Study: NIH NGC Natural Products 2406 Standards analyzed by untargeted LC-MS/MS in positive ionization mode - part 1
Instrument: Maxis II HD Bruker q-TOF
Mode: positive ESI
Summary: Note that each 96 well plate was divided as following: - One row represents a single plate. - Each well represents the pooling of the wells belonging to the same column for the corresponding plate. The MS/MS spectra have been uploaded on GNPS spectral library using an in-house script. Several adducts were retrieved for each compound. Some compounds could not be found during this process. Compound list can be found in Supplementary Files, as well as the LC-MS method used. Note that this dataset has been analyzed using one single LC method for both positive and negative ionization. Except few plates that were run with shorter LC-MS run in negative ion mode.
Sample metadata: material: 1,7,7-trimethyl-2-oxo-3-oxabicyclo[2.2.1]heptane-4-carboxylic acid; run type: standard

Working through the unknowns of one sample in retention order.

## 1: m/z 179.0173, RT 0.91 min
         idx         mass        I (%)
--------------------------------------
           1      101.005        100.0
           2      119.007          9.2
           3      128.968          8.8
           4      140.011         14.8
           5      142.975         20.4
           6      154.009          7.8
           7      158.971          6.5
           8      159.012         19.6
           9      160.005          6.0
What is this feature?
Tentative composition C4H12NaO2S2+. This scan alone may not settle the call.
Assigned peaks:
  101.005 = C2H6NaOS+ (C2H6OS lost)

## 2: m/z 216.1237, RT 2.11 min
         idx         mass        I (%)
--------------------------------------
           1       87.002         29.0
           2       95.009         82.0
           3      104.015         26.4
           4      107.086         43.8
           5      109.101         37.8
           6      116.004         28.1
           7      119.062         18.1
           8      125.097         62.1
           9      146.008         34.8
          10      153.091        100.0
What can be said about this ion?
Tentative composition C10H18NO4+.
Possible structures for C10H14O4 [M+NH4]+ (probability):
  15% Camphanic acid, CC12CCC(C(=O)O)(OC1=O)C2(C)C
  5% CC1CC2(C)CC(C(=O)O2)C1C(=O)O
  80% something else
Assigned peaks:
  107.086 = C8H11+
  109.101 = C8H13+
  125.097 = C8H13O+ (C2H5NO3 lost)
  153.091 = C9H13O2+ (CH5NO2 lost)

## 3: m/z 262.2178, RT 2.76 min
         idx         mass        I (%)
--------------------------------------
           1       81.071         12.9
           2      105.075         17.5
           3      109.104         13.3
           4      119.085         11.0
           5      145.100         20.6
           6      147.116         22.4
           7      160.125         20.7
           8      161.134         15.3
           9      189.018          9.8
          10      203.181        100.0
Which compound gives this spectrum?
Tentative composition C17H28NO+.
Assigned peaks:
  81.071 = C6H9+
  119.085 = C9H11+
  145.100 = C11H13+
  147.116 = C11H15+
  161.134 = C12H17+
  203.181 = C15H23+ (C2H5NO lost)

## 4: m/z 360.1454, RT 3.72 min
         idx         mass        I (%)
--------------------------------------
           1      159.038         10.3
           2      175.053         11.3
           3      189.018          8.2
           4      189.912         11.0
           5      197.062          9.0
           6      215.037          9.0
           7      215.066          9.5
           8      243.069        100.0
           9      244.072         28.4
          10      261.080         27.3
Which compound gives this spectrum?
Tentative composition C19H22NO6+.
Assigned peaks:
  197.062 = C13H9O2+

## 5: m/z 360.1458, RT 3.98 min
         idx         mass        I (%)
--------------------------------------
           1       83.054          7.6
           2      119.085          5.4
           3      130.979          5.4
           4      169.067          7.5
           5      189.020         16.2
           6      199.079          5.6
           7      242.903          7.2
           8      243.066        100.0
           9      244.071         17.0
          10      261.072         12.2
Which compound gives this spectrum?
[M+NH4]+ of C19H18O6, probably CC=C(C)C(=O)OC1C(=O)c2c(ccc3ccc(=O)oc23)OC1(C)C.
Possible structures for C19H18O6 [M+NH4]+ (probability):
  83% CC=C(C)C(=O)OC1C(=O)c2c(ccc3ccc(=O)oc23)OC1(C)C
  17% something else
Assigned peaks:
  119.085 = C9H11+
  243.066 = C14H11O4+ (piece *C1C(=O)c2c(ccc3ccc(=O)oc23)OC1(C)C)

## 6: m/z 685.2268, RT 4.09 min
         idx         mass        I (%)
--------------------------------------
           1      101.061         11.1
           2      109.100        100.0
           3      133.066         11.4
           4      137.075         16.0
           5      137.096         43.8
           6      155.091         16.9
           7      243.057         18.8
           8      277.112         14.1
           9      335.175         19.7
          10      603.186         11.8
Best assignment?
[2M+H]+ of C19H18O6; best candidate, uncertain: CC=C(C)C(=O)OC1C(=O)c2c(ccc3ccc(=O)oc23)OC1(C)C. Another ion of the same compound would help confirm this.
Assigned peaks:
  101.061 = C5H9O2+
  109.100 = C8H13+
  133.066 = C9H9O+
  137.096 = C9H13O+
  603.186 = C33H31O11+ (C5H6O lost)

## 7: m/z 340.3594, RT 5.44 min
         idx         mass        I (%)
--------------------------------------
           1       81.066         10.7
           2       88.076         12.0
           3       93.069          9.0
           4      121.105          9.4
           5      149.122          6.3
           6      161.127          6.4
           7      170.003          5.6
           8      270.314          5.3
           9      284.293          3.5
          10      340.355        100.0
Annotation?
Tentative composition C22H46NO+. This scan alone may not settle the call.

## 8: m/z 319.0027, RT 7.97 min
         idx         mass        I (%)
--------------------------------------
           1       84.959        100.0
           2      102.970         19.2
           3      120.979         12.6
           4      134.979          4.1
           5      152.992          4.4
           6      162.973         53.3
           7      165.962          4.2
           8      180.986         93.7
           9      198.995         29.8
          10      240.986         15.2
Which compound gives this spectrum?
Likely inorganic or metal-containing ion.

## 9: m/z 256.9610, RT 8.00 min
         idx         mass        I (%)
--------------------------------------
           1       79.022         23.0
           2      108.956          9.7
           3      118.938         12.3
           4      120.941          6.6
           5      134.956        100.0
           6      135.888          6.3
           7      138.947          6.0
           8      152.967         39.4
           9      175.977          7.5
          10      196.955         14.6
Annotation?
Likely inorganic or metal-containing ion.
